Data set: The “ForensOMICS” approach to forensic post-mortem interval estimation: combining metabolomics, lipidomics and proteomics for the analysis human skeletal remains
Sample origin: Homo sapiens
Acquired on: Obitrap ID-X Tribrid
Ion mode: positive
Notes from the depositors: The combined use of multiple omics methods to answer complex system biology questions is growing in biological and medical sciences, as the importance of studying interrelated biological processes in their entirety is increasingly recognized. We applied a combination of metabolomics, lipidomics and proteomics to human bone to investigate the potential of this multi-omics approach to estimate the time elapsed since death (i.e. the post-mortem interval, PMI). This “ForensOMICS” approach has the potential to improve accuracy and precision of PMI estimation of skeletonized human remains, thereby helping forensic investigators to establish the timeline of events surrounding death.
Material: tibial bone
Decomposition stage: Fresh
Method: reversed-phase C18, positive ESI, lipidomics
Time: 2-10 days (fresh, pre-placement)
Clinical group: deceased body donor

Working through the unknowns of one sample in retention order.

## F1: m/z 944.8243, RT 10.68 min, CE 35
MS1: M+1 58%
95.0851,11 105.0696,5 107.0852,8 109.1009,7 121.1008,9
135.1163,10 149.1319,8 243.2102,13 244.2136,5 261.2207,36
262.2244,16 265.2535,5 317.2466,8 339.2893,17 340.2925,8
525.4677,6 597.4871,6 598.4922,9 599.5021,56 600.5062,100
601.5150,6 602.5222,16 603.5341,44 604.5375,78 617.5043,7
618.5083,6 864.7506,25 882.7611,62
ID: Tentative composition C59H110NO7+. This scan alone may not settle the call.

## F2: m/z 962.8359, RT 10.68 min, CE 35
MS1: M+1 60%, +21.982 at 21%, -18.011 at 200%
107.0856,13 [C8H11+] 109.1008,12 [C8H13+] 121.1009,19 [C9H13+] 122.1047,7 123.1164,8 [C9H15+]
134.1528,7 138.0064,8 265.2519,12 [C18H33O+] 281.1512,10 339.2897,12 [C21H39O3+]
365.2816,11 [C26H37O+] 505.3954,12 514.9348,10 521.0884,15 525.8188,11
544.5783,12 [C38H74N+] 573.7482,12 577.5159,19 [C37H69O4+] 601.5181,33 [C39H69O4+] 603.5339,82 [C39H71O4+]
605.5483,18 [C39H73O4+] 615.4978,17 617.5120,100 [C39H69O5+] 633.3890,12 793.5958,13
794.5976,25 894.7195,22 962.8317,39 [precursor]
ID: Tentative composition C59H112NO8+.

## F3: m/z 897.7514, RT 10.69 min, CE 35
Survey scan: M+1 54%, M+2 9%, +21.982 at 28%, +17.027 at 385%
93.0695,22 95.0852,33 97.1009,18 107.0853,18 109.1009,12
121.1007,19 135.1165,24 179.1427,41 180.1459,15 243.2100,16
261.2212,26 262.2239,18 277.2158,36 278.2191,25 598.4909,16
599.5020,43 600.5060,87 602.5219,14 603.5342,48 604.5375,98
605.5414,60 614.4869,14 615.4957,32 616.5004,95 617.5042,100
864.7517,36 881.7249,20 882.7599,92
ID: Tentative composition C57H101O7+. This ion alone may not settle the call.
